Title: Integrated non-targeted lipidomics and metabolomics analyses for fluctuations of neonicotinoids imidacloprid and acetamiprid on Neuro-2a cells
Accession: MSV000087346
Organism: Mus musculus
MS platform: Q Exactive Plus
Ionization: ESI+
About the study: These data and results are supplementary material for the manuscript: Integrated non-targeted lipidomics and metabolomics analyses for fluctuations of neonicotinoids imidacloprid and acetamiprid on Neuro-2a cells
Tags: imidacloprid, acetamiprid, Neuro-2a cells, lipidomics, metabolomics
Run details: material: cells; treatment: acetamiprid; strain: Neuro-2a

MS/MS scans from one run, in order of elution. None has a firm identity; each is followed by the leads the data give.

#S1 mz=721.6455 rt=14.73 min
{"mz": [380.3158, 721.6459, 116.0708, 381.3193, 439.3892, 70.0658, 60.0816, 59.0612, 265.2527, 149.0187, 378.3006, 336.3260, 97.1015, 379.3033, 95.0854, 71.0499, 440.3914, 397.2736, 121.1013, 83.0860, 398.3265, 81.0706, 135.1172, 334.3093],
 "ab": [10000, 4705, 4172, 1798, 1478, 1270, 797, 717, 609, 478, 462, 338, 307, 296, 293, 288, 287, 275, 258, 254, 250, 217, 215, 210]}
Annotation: Fragments with one fitting formula: 116.0708 C5H10NO2+, 70.0658 C4H8N+, 60.0816 C3H10N+, 59.0612 C2H7N2+. Ranked ion formulas (unconfirmed): C44H85N2O5+ 0.21.

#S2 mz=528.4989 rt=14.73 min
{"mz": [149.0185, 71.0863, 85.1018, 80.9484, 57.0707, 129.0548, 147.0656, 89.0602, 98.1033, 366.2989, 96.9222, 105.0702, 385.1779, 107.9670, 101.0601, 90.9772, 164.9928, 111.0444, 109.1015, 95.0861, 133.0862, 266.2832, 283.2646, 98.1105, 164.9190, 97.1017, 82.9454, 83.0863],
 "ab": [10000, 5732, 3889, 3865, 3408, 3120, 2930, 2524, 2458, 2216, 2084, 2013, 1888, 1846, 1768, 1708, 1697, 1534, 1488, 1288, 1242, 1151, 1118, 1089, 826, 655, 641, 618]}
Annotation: Ion formula probably C32H66NO4+. This ion alone may not settle the call.
Peaks: 57.0707 C4H9+ | 71.0863 C5H11+ | 83.0863 C6H11+ | 85.1018 C6H13+ | 95.0861 C7H11+ | 97.1017 C7H13+ | 101.0601 C5H9O2+ | 105.0702 C8H9+ | 109.1015 C8H13+ | 111.0444 C6H7O2+ | 129.0548 C6H9O3+ | 147.0656 C6H11O4+ | 283.2646 C18H35O2+

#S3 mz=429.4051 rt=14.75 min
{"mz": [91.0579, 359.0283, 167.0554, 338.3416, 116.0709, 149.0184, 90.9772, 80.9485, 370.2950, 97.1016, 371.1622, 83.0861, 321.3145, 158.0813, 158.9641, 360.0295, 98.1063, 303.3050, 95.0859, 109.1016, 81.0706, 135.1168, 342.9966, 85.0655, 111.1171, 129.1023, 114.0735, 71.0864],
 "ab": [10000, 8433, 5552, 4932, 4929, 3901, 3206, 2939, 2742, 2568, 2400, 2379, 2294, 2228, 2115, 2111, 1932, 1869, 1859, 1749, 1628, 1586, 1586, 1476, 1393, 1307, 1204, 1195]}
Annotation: Fragments with one fitting formula: 158.0813 C7H12NO3+, 135.1168 C10H15+, 129.1023 C6H13N2O+, 116.0709 C5H10NO2+, 111.1171 C8H15+, 109.1016 C8H13+, 97.1016 C7H13+, 95.0859 C7H11+, 85.0655 C5H9O+, 83.0861 C6H11+, 81.0706 C6H9+, 71.0864 C5H11+.

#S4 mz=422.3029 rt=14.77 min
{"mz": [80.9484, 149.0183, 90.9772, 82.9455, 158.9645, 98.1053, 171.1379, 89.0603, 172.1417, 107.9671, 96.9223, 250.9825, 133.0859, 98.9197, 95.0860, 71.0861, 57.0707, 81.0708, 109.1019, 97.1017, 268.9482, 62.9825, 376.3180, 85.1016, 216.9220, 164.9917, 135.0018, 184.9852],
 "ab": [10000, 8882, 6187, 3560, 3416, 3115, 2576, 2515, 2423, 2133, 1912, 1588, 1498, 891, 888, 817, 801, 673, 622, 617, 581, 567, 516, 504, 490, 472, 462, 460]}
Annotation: Fragments with one fitting formula: 109.1019 C8H13+, 97.1017 C7H13+, 95.0860 C7H11+, 89.0603 C4H9O2+, 85.1016 C6H13+, 81.0708 C6H9+, 71.0861 C5H11+, 57.0707 C4H9+. Often a marker: 89.0603 (polyethylene glycol unit); isomers are possible.

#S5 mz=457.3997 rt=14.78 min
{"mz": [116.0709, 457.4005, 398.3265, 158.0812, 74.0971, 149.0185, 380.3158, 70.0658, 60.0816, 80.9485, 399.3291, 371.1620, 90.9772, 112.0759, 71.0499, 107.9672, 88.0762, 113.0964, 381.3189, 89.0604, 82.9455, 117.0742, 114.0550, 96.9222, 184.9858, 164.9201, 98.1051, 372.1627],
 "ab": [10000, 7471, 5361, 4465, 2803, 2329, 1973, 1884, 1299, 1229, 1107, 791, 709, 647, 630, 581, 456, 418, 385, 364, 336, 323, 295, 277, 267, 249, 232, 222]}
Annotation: Mass differences fit C3H9N to 398.3265. Ranked ion formulas (unconfirmed): C26H53N2O4+ 0.53. Top candidate: [M+H]+ of C26H52N2O4. Under C26H53N2O4+: fragments: 398.3265 C23H44NO4+, 380.3158 C23H42NO3+, 158.0812 C7H12NO3+, 116.0709 C5H10NO2+, 113.0964 C7H13O+, 112.0759 C6H10NO+, 88.0762 C4H10NO+, 74.0971 C4H12N+, 71.0499 C4H7O+, 70.0658 C4H8N+, 60.0816 C3H10N+.

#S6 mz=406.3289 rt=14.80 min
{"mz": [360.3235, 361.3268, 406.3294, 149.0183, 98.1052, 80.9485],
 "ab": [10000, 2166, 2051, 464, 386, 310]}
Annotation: Ion formula probably C23H45NNaO3+.
Peaks: 360.3235 C22H43NNaO+ (CH2O2 lost) | 406.3294 precursor

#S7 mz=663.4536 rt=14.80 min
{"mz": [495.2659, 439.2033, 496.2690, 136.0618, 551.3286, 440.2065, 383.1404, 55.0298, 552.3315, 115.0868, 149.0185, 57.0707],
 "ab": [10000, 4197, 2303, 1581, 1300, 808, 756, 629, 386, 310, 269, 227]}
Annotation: Likely Tris(2,4-di-tert-butylphenyl)phosphate, CC(C)(C)c1ccc(OP(=O)(Oc2ccc(C(C)(C)C)cc2C(C)(C)C)Oc2ccc(C(C)(C)C)cc2C(C)(C)C)c(C(C)(C)C)c1 (C42H63O4P, [M+H]+). Class: Organic phosphoric acids and derivatives.
Peaks: 383.1404 C22H24O4P+ | 439.2033 C26H32O4P+ | 495.2659 C30H40O4P+ (C12H24 lost) | 551.3286 C34H48O4P+ (C8H16 lost)
Candidates for C42H63O4P [M+H]+, with the chance of each: 0.81 Tris(2,4-di-tert-butylphenyl)phosphate, CC(C)(C)c1ccc(OP(=O)(Oc2ccc(C(C)(C)C)cc2C(C)(C)C)Oc2ccc(C(C)(C)C)cc2C(C)(C)C)c(C(C)(C)C)c1 | 0.19 something else

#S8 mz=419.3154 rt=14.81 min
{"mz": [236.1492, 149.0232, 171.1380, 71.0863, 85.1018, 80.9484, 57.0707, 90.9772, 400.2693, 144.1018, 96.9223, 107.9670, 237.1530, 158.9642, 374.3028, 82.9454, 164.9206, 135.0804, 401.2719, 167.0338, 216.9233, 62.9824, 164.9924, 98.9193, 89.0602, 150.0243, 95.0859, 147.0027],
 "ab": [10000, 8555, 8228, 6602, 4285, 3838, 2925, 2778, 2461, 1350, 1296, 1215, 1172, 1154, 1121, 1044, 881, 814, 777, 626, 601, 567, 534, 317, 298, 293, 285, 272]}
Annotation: Fragments with one fitting formula: 85.1018 C6H13+, 71.0863 C5H11+, 57.0707 C4H9+.

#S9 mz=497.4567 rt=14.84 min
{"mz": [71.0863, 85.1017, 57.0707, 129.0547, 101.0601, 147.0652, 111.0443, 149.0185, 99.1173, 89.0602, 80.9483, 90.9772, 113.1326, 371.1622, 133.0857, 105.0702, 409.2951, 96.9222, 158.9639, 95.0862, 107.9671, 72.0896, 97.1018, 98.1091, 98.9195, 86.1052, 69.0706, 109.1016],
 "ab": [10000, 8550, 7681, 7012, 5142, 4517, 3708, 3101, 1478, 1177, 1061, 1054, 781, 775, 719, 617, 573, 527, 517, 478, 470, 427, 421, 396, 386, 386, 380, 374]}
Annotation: Ranked ion formulas (unconfirmed): C31H61O4+ 0.84. Top candidate: [M+H]+ of C31H60O4. Under C31H61O4+: fragments: 147.0652 C6H11O4+, 129.0547 C6H9O3+, 113.1326 C8H17+, 111.0443 C6H7O2+, 105.0702 C8H9+, 101.0601 C5H9O2+, 99.1173 C7H15+, 97.1018 C7H13+, 95.0862 C7H11+, 85.1017 C6H13+, 71.0863 C5H11+, 57.0707 C4H9+.

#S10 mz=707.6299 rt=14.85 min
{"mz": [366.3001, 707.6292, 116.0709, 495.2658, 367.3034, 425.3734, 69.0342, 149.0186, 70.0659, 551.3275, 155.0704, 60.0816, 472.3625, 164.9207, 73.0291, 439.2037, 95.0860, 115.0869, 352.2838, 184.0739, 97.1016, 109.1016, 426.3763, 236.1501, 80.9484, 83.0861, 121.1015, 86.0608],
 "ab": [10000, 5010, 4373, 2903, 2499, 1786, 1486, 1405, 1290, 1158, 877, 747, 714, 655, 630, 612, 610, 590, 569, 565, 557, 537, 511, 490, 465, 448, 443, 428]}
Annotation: Fragments with one fitting formula: 116.0709 C5H10NO2+, 115.0869 C5H11N2O+, 109.1016 C8H13+, 97.1016 C7H13+, 95.0860 C7H11+, 73.0291 C3H5O2+, 70.0659 C4H8N+, 69.0342 C4H5O+, 60.0816 C3H10N+. Ranked ion formulas (unconfirmed): C43H83N2O5+ 0.17.

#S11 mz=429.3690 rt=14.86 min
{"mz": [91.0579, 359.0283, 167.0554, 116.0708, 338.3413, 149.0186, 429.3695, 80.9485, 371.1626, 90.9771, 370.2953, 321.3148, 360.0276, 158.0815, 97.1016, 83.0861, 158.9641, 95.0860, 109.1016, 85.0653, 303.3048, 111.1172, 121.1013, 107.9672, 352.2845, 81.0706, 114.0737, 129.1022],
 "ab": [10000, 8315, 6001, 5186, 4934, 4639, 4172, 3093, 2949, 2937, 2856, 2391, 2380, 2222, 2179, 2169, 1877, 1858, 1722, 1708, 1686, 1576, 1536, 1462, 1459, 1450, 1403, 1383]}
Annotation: Fragments with one fitting formula: 158.0815 C7H12NO3+, 121.1013 C9H13+, 116.0708 C5H10NO2+, 111.1172 C8H15+, 109.1016 C8H13+, 97.1016 C7H13+, 95.0860 C7H11+, 85.0653 C5H9O+, 83.0861 C6H11+, 81.0706 C6H9+.

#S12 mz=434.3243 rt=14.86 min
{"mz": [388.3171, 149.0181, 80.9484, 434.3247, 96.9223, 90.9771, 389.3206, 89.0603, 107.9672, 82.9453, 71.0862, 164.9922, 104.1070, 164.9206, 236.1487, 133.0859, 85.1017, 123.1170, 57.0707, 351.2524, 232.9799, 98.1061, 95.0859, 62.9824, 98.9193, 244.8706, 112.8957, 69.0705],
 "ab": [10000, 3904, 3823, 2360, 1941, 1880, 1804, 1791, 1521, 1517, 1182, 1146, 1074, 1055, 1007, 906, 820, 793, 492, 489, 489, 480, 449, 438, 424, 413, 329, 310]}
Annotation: Fragments with one fitting formula: 104.1070 C5H14NO+, 89.0603 C4H9O2+, 85.1017 C6H13+, 71.0862 C5H11+. Often a marker: 89.0603 (polyethylene glycol unit); isomers are possible.

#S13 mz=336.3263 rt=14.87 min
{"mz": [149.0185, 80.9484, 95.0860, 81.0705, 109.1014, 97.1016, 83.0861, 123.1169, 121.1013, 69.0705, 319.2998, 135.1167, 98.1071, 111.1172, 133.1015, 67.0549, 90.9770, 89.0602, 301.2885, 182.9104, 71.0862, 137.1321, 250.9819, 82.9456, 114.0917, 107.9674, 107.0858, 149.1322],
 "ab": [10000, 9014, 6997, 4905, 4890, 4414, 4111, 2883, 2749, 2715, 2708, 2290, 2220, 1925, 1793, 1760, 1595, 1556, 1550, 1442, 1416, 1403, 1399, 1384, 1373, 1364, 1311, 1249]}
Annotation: Ion formula probably C22H42NO+.
Peaks: 67.0549 C5H7+ | 69.0705 C5H9+ | 71.0862 C5H11+ | 81.0705 C6H9+ | 83.0861 C6H11+ | 95.0860 C7H11+ | 97.1016 C7H13+ | 107.0858 C8H11+ | 109.1014 C8H13+ | 111.1172 C8H15+ | 114.0917 C6H12NO+ | 121.1013 C9H13+ | 133.1015 C10H13+ | 135.1167 C10H15+ | 137.1321 C10H17+ (C12H25NO lost) | 149.1322 C11H17+ (C11H25NO lost) | 301.2885 C22H37+ (H2O + NH3 lost) | 319.2998 C22H39O+ (NH3 lost)

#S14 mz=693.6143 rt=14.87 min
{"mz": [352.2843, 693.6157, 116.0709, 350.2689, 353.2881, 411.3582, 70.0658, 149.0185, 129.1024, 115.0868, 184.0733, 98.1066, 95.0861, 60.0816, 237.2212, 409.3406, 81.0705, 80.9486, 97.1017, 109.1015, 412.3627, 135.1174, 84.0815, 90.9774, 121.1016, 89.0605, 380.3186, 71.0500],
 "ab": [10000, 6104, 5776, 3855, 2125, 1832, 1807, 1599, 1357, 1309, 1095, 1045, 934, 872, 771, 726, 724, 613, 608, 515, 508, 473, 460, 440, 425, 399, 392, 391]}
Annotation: Fragments with one fitting formula: 129.1024 C6H13N2O+, 116.0709 C5H10NO2+, 115.0868 C5H11N2O+, 109.1015 C8H13+, 97.1017 C7H13+, 95.0861 C7H11+, 81.0705 C6H9+, 70.0658 C4H8N+, 60.0816 C3H10N+. Often a marker: 70.0658 (proline immonium); isomers are possible. Ranked ion formulas (unconfirmed): C42H81N2O5+ 0.20.

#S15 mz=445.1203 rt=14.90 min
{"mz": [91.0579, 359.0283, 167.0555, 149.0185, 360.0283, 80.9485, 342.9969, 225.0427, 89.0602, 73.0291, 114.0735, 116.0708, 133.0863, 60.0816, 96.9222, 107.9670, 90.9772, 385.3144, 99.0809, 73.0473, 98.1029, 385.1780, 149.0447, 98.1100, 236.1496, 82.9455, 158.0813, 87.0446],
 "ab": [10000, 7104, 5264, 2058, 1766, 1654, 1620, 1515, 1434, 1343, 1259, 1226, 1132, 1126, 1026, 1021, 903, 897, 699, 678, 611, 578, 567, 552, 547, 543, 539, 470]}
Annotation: Ion formula probably C20H26KN2O5S+. A better scan would help confirm this.
